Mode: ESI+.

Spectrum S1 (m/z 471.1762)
add_peak(67.0543, 0.02)
add_peak(81.0699, 0.03)
add_peak(84.0808, 0.02)
add_peak(95.0491, 0.08) <C6H7O+>
add_peak(101.0233, 0.03)
add_peak(123.1168, 0.07) <C9H15+>
add_peak(159.0653, 0.03)
add_peak(201.1116, 0.02)
add_peak(216.1229, 0.13) <C10H18NO4+>
add_peak(258.1699, 0.15)
add_peak(269.0807, 0.49) <C16H13O4+>
add_peak(270.0839, 0.05)
add_peak(271.0596, 0.03)
add_peak(312.0864, 0.03)
add_peak(323.1024, 0.03)
add_peak(324.0864, 1.00) <C18H14NO5+>
add_peak(324.1192, 0.05)
add_peak(325.0898, 0.12)
add_peak(367.0916, 0.05) <C19H15N2O6+>
add_peak(435.1536, 0.08) <C24H23N2O6+ loss of 2 H2O>
add_peak(453.1111, 0.06)
add_peak(453.1661, 0.14) <C24H25N2O7+ loss of H2O>
Assignment: Tentative composition C24H27N2O8+. Elutes at 4.5 min.

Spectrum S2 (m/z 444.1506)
add_peak(57.0338, 0.12) <C3H5O+>
add_peak(83.0491, 0.03)
add_peak(93.0699, 0.06) <C7H9+>
add_peak(97.0648, 0.03)
add_peak(111.0805, 0.03)
add_peak(121.0648, 0.06) <C8H9O+>
add_peak(125.0597, 1.00) <C7H9O2+>
add_peak(126.0630, 0.04)
add_peak(135.0804, 0.05) <C9H11O+>
add_peak(139.0753, 0.42) <C8H11O2+>
add_peak(153.0546, 0.10) <C8H9O3+>
add_peak(163.0753, 0.28) <C10H11O2+>
add_peak(164.0808, 0.03)
add_peak(165.0909, 0.03)
add_peak(181.0858, 0.82) <C10H13O3+>
add_peak(182.0919, 0.09)
add_peak(187.9962, 0.03)
add_peak(229.0354, 0.05) <C10H13O2S2+>
add_peak(247.0457, 0.13) <C10H15O3S2+>
add_peak(283.1690, 0.03)
add_peak(427.1239, 0.19) <C20H27O6S2+ loss of NH3>
add_peak(428.1275, 0.03)
Assignment: Tentative composition C20H30NO6S2+. Another ion of the same compound would help confirm this. Elutes at 4.3 min.

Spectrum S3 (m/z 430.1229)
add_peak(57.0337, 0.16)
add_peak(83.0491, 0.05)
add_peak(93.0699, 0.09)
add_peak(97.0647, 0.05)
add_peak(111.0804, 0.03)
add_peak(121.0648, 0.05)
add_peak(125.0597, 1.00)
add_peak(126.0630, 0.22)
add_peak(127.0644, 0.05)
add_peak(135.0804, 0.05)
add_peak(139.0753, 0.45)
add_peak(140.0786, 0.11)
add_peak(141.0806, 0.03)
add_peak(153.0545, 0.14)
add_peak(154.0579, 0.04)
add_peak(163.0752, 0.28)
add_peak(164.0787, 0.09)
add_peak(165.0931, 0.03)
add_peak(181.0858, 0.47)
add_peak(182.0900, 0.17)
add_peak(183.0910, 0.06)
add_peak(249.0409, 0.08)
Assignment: By mass alone: 153.0545 C8H9O3+, 139.0753 C8H11O2+, 135.0804 C9H11O+, 125.0597 C7H9O2+, 121.0648 C8H9O+, 97.0647 C6H9O+, 93.0699 C7H9+, 83.0491 C5H7O+, 57.0337 C3H5O+. Elutes at 4.2 min.

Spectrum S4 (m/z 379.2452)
add_peak(109.1010, 0.01)
add_peak(122.0543, 0.01)
add_peak(123.0441, 0.01) <C7H7O2+>
add_peak(183.1015, 0.02) <C10H15O3+>
add_peak(185.0419, 0.03) <C6H10NaO5+>
add_peak(195.1014, 0.03) <C11H15O3+>
add_peak(197.0807, 0.01) <C10H13O4+>
add_peak(198.1121, 0.01)
add_peak(217.1200, 0.02) <C12H18NaO2+>
add_peak(294.1115, 0.01)
add_peak(315.0177, 0.01)
add_peak(333.0278, 0.04)
add_peak(338.9979, 0.01)
add_peak(339.1198, 0.01)
add_peak(349.2344, 0.07) <C19H34NaO4+ loss of CH2O>
add_peak(350.2388, 0.01)
add_peak(351.0385, 0.01)
add_peak(356.0438, 0.01)
add_peak(361.2350, 0.13) <C20H34NaO4+ loss of H2O>
add_peak(362.2376, 0.02)
add_peak(379.2450, 1.00) <C20H36NaO5+ precursor>
Assignment: Ion C20H36NaO5+, likely [M+Na]+ of C20H36O5; structure open. Elutes at 4.5 min.

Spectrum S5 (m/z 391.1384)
add_peak(57.0702, 0.09) <C4H9+>
add_peak(65.0387, 0.03)
add_peak(71.0856, 0.11) <C5H11+>
add_peak(81.0699, 0.03)
add_peak(109.0648, 0.03)
add_peak(121.0283, 0.79) <C7H5O2+>
add_peak(122.0317, 0.03)
add_peak(137.0597, 0.36) <C8H9O2+>
add_peak(138.0631, 0.02)
add_peak(139.0391, 0.04) <C7H7O3+>
add_peak(149.0233, 0.68) <C8H5O3+>
add_peak(150.0267, 0.03)
add_peak(167.0338, 0.08) <C8H7O4+>
add_peak(177.0549, 0.13) <C10H9O3+>
add_peak(177.0882, 0.53)
add_peak(179.0702, 0.04) <C10H11O3+>
add_peak(183.1491, 0.03)
add_peak(197.0808, 1.00) <C10H13O4+>
add_peak(198.0841, 0.07)
add_peak(207.0988, 0.42)
add_peak(253.1407, 0.03)
add_peak(283.1512, 0.16)
Assignment: Ion C20H23O8+, likely [M+H]+ of C20H22O8; structure open. Elutes at 4.4 min.

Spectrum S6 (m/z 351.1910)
add_peak(79.0543, 0.04)
add_peak(81.0699, 0.05) <C6H9+>
add_peak(93.0699, 0.06) <C7H9+>
add_peak(95.0854, 0.06) <C7H11+>
add_peak(107.0855, 0.07) <C8H11+>
add_peak(109.1012, 0.04)
add_peak(117.0698, 0.06) <C9H9+>
add_peak(121.1010, 0.04)
add_peak(123.0440, 0.04)
add_peak(125.0597, 0.05) <C7H9O2+>
add_peak(126.0549, 0.05) <C6H8NO2+>
add_peak(135.0803, 0.11) <C9H11O+>
add_peak(163.0752, 1.00) <C10H11O2+>
add_peak(164.0788, 0.07)
add_peak(165.0911, 0.04) <C10H13O2+>
add_peak(181.0858, 0.17) <C10H13O3+>
add_peak(215.0701, 0.20)
add_peak(277.2159, 0.06)
add_peak(306.1333, 0.12) <C16H20NO5+ loss of C2H7N>
add_peak(311.0518, 0.06)
add_peak(333.0756, 0.06)
add_peak(333.2050, 0.04)
Assignment: Ion C18H27N2O5+, likely [M+H]+ of C18H26N2O5; structure open. This scan alone may not settle the call. Elutes at 4.4 min.
Ranked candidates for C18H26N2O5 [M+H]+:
13% COCC(=O)Nc1ccc(C(O)C2COCC(=O)N2CC(C)C)cc1
6% COCC(=O)Nc1ccc(C2OCC(=O)N(CC(C)C)C2CO)cc1
3% COc1cccc(CNC(=O)CC2CCC(NC(C)=O)C(CO)O2)c1
78% something else

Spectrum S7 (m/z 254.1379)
add_peak(69.0699, 0.07) <C5H9+>
add_peak(80.0494, 0.18) <C5H6N+>
add_peak(97.0648, 0.30) <C6H9O+>
add_peak(123.0803, 0.13) <C8H11O+>
add_peak(136.1121, 1.00) <C9H14N+>
add_peak(138.0549, 0.10) <C7H8NO2+>
add_peak(139.0390, 0.11) <C7H7O3+>
add_peak(148.1117, 0.19) <C10H14N+>
add_peak(154.1225, 0.16) <C9H16NO+>
add_peak(166.1224, 0.07) <C10H16NO+ loss of C3H4O3>
add_peak(170.0411, 0.10)
add_peak(176.1061, 0.08) <C11H14NO+ loss of C2H6O3>
add_peak(183.1017, 0.16) <C10H15O3+ loss of C3H5NO>
add_peak(194.1174, 0.25) <C11H16NO2+ loss of C2H4O2>
add_peak(196.1331, 0.24) <C11H18NO2+ loss of C2H2O2>
add_peak(208.1099, 0.09)
add_peak(208.1336, 0.24) <C12H18NO2+ loss of CH2O2>
add_peak(209.1170, 0.16) <C12H17O3+ loss of CH3NO>
add_peak(212.1280, 0.89) <C11H18NO3+ loss of C2H2O>
add_peak(235.1331, 0.15)
add_peak(236.1278, 0.13) <C13H18NO3+ loss of H2O>
add_peak(254.1392, 0.44) <C13H20NO4+ precursor>
Assignment: Ion C13H20NO4+, likely [M+H]+ of C13H19NO4; structure open. Elutes at 4.3 min.

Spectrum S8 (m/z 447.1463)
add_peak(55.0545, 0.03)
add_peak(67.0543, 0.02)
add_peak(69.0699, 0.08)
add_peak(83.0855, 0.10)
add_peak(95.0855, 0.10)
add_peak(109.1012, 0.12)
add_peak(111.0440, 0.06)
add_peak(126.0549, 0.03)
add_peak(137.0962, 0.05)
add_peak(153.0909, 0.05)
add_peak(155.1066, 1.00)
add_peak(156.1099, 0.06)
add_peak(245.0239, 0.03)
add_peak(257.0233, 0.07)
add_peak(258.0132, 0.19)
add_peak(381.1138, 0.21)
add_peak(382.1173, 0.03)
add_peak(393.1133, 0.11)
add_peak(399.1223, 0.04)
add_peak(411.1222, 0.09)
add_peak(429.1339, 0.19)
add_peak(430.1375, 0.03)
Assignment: By mass alone: 155.1066 C9H15O2+, 111.0440 C6H7O2+, 109.1012 C8H13+, 95.0855 C7H11+, 83.0855 C6H11+, 69.0699 C5H9+. Elutes at 4.4 min.

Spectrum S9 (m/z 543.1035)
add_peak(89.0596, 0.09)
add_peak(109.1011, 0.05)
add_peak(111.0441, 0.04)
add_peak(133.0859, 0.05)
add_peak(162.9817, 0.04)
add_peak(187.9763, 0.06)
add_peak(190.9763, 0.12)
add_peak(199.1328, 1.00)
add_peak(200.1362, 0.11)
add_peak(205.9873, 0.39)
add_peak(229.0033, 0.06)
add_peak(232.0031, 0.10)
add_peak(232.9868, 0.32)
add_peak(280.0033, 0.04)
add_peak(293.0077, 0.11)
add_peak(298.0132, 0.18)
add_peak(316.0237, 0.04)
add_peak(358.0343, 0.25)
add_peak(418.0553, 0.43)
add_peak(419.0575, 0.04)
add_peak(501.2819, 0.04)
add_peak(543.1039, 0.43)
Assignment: By mass alone: 133.0859 C6H13O3+, 109.1011 C8H13+, 89.0596 C4H9O2+. Elutes at 4.5 min.

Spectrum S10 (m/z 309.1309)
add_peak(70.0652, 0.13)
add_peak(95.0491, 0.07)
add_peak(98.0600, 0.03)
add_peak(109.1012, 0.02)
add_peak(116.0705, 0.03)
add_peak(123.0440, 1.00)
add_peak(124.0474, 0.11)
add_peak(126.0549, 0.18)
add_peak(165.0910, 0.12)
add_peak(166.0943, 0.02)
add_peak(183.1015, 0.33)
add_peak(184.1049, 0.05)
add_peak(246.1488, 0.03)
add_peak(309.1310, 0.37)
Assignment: By mass alone: 165.0910 C10H13O2+, 126.0549 C6H8NO2+, 123.0440 C7H7O2+, 95.0491 C6H7O+, 70.0652 C4H8N+. Elutes at 4.5 min.

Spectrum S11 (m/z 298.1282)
add_peak(111.0440, 0.08) <C6H7O2+>
add_peak(139.0390, 0.04)
add_peak(145.0647, 0.03)
add_peak(147.0803, 0.06) <C10H11O+>
add_peak(153.0908, 0.02)
add_peak(173.0597, 0.02)
add_peak(177.0909, 0.02)
add_peak(179.1066, 0.03)
add_peak(181.0858, 0.33) <C10H13O3+>
add_peak(191.0702, 0.04) <C11H11O3+>
add_peak(192.0780, 0.04)
add_peak(205.0858, 0.07) <C12H13O3+ loss of C2H7NO3>
add_peak(209.1171, 0.17) <C12H17O3+ loss of C2H3NO3>
add_peak(223.0963, 1.00) <C12H15O4+ loss of C2H5NO2>
add_peak(224.1024, 0.12)
add_peak(251.1277, 0.04)
add_peak(298.1283, 0.22) <C14H20NO6+ precursor>
Assignment: Tentative composition C14H20NO6+. Elutes at 4.4 min.

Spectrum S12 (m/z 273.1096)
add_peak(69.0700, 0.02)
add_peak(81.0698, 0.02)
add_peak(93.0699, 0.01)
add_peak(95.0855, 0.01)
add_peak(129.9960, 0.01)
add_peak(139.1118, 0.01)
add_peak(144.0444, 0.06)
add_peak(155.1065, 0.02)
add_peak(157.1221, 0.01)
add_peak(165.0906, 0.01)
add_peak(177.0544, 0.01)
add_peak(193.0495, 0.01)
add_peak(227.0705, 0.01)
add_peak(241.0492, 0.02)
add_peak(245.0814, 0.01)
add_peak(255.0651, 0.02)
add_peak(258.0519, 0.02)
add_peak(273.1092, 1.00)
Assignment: By mass alone: 155.1065 C9H15O2+, 139.1118 C9H15O+, 95.0855 C7H11+, 93.0699 C7H9+, 81.0698 C6H9+, 69.0700 C5H9+. Elutes at 4.4 min.

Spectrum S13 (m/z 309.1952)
add_peak(81.0699, 0.01) <C6H9+>
add_peak(95.0855, 0.01) <C7H11+>
add_peak(105.0699, 0.21) <C8H9+>
add_peak(107.0491, 0.02) <C7H7O+>
add_peak(107.0854, 0.01) <C8H11+>
add_peak(123.0439, 0.05)
add_peak(123.0802, 0.01) <C8H11O+>
add_peak(136.1121, 0.02) <C9H14N+>
add_peak(139.0390, 0.02)
add_peak(144.0807, 0.05) <C10H10N+>
add_peak(165.0909, 0.03)
add_peak(203.1071, 0.05)
add_peak(203.1209, 0.02)
add_peak(205.1339, 0.02) <C12H17N2O+>
add_peak(218.1411, 0.01)
add_peak(240.1747, 0.02) <C17H22N+ loss of C3H3NO>
add_peak(247.0963, 0.01)
add_peak(265.1067, 0.03)
add_peak(266.1775, 0.01)
add_peak(273.1847, 0.01)
add_peak(291.1954, 0.02)
add_peak(309.1957, 1.00) <C20H25N2O+ precursor>
Assignment: Tentative composition C20H25N2O+. Elutes at 4.3 min.

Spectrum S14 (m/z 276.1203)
add_peak(67.0543, 0.02) <C5H7+>
add_peak(81.0699, 0.02) <C6H9+>
add_peak(93.0699, 0.02) <C7H9+>
add_peak(95.0854, 0.03) <C7H11+>
add_peak(105.0699, 0.03) <C8H9+>
add_peak(107.0856, 0.02) <C8H11+>
add_peak(109.1013, 0.02) <C8H13+>
add_peak(119.0857, 0.03) <C9H11+>
add_peak(133.1011, 0.03) <C10H13+>
add_peak(145.1010, 0.02) <C11H13+>
add_peak(147.1169, 0.03) <C11H15+>
add_peak(165.0904, 0.02) <C10H13O2+>
add_peak(203.0699, 0.04) <C12H11O3+ loss of CH8NNaO>
add_peak(217.0858, 0.09) <C13H13O3+ loss of H6NNaO>
add_peak(231.0651, 0.07)
add_peak(233.0805, 0.02)
add_peak(246.1487, 0.03)
add_peak(253.0375, 0.03)
add_peak(257.0806, 0.10)
add_peak(258.0836, 0.03)
add_peak(259.0602, 0.09)
add_peak(276.1206, 1.00) <C13H19NNaO4+ precursor>
Assignment: Ion C13H19NNaO4+, likely [M+Na]+ of C13H19NO4; structure open. Another ion of the same compound would help confirm this. Elutes at 4.3 min.

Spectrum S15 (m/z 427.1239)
add_peak(57.0338, 0.14) <C3H5O+>
add_peak(83.0491, 0.04)
add_peak(93.0698, 0.07) <C7H9+>
add_peak(97.0648, 0.04) <C6H9O+>
add_peak(111.0804, 0.02)
add_peak(121.0648, 0.06) <C8H9O+>
add_peak(124.0519, 0.03)
add_peak(125.0597, 1.00) <C7H9O2+>
add_peak(126.0631, 0.04)
add_peak(135.0804, 0.05) <C9H11O+>
add_peak(139.0753, 0.44) <C8H11O2+>
add_peak(140.0786, 0.03)
add_peak(153.0545, 0.14) <C8H9O3+>
add_peak(163.0752, 0.28) <C10H11O2+>
add_peak(164.0819, 0.03)
add_peak(165.0909, 0.04)
add_peak(181.0858, 0.57) <C10H13O3+>
add_peak(182.0925, 0.08)
add_peak(187.9960, 0.03)
add_peak(229.0349, 0.04)
add_peak(247.0457, 0.09) <C10H15O3S2+>
add_peak(427.1246, 0.03) <C20H27O6S2+ precursor>
Assignment: Tentative composition C20H27O6S2+. Another ion of the same compound would help confirm this. Elutes at 4.3 min.

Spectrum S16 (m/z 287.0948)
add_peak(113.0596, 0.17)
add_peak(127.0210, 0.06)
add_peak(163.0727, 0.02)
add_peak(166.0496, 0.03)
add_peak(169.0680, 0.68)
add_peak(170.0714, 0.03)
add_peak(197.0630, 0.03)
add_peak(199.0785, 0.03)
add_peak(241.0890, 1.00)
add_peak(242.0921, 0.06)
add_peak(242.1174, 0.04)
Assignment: Mass differences fit CH2O2 to 241.0890. Formula candidates: C13H19O5S+, score 0.86. The first would be C13H18O5S as [M+H]+. Under C13H19O5S+: main product ions: 241.0890 C12H17O3S+, 169.0680 C9H13OS+, 127.0210 C6H7OS+, 113.0596 C6H9O2+. Elutes at 4.3 min.

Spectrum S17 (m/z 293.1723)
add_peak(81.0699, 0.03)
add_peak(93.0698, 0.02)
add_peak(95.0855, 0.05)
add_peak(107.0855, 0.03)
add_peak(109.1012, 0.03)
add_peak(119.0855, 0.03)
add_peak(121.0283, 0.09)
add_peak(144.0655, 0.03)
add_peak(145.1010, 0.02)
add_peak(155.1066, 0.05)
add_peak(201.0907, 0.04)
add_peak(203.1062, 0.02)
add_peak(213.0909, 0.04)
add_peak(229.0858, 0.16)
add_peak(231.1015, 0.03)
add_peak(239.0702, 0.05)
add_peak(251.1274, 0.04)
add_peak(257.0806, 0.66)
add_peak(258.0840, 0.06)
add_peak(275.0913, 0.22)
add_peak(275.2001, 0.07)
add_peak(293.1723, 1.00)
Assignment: Tentative composition C15H26NaO4+. Elutes at 4.3 min.

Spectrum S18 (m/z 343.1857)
add_peak(69.0700, 0.07) <C5H9+>
add_peak(72.0808, 0.20) <C4H10N+>
add_peak(109.1011, 0.05) <C8H13+>
add_peak(146.0603, 0.06) <C9H8NO+>
add_peak(147.0804, 0.05) <C10H11O+>
add_peak(163.0744, 0.05) <C10H11O2+>
add_peak(181.0857, 0.17) <C10H13O3+>
add_peak(197.1284, 0.59) <C10H17N2O2+>
add_peak(198.1320, 0.10)
add_peak(205.0859, 0.07)
add_peak(207.1012, 0.05) <C12H15O3+>
add_peak(209.1171, 0.21) <C12H17O3+>
add_peak(223.0964, 1.00) <C12H15O4+>
add_peak(224.1020, 0.12)
add_peak(225.1238, 0.09) <C11H17N2O3+>
add_peak(230.1539, 0.20) <C15H20NO+>
add_peak(251.1274, 0.09) <C14H19O4+ loss of C2H8N2O2>
add_peak(266.1539, 0.22)
add_peak(269.1159, 0.05)
add_peak(284.1643, 0.21)
add_peak(298.1282, 0.85) <C14H20NO6+ loss of C2H7N>
add_peak(299.1309, 0.07)
Assignment: Tentative composition C16H27N2O6+. Elutes at 4.4 min.

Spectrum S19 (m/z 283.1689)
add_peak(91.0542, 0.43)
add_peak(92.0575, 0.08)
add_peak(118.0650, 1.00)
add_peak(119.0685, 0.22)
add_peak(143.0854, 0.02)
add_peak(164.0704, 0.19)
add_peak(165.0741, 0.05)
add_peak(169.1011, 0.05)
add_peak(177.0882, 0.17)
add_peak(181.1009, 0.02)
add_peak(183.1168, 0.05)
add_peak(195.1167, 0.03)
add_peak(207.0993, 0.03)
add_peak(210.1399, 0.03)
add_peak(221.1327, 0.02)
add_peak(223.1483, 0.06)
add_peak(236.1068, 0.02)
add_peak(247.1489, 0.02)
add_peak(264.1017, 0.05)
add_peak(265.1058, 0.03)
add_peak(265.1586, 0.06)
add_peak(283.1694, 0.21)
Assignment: The ion is C19H23O2+. This scan alone may not settle the call. Much of the strong signal is not assigned to this ion. Elutes at 4.4 min.

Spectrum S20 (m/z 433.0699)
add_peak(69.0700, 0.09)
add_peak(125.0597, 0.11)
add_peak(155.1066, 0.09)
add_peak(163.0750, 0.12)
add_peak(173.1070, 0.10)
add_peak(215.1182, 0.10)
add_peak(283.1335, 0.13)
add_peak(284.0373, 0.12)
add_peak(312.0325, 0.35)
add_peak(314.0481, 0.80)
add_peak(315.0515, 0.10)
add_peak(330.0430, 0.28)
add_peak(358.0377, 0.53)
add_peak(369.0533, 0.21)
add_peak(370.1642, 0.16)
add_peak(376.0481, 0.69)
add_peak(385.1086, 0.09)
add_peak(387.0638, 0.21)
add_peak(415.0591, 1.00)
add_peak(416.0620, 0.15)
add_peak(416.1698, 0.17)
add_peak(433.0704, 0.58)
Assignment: Likely iron adduct ion: FeC18H21N2O7+. Elutes at 4.5 min.

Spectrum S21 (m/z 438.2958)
add_peak(55.0545, 0.02)
add_peak(70.0651, 0.27) <C4H8N+>
add_peak(86.0964, 1.00) <C5H12N+>
add_peak(87.0996, 0.03)
add_peak(100.1121, 0.05) <C6H14N+>
add_peak(184.1331, 0.49) <C10H18NO2+>
add_peak(185.1365, 0.03)
add_peak(212.1280, 0.65) <C11H18NO3+>
add_peak(213.1313, 0.05)
add_peak(239.0701, 0.04) <C15H11O3+>
add_peak(294.0757, 0.07)
add_peak(297.2170, 0.03)
add_peak(325.2116, 0.05) <C17H29N2O4+>
add_peak(438.2961, 0.18) <C23H40N3O5+ precursor>
Assignment: Ion C23H40N3O5+, likely [M+H]+ of C23H39N3O5; structure open. Elutes at 4.4 min.

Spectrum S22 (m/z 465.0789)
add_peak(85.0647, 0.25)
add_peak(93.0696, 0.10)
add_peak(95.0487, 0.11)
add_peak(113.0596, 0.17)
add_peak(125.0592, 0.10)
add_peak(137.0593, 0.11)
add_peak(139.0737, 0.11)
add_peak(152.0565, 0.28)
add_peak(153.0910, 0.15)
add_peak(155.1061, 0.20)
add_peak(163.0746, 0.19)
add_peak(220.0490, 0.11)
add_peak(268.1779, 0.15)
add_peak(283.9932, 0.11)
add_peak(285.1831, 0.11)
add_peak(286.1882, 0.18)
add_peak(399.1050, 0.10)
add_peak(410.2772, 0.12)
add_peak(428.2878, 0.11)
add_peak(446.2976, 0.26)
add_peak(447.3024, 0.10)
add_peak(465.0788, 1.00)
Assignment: By mass alone: 155.1061 C9H15O2+, 153.0910 C9H13O2+, 125.0592 C7H9O2+, 113.0596 C6H9O2+, 95.0487 C6H7O+, 93.0696 C7H9+, 85.0647 C5H9O+. Elutes at 4.3 min.

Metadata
Species: Alternaria
Mass spectrometer: Q Exactive
Time: 3 weeks
Method: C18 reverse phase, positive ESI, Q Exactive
Material: fungal culture extract
Extract: ethyl acetate
Study: Chemical and Genetic Fungal Diversity
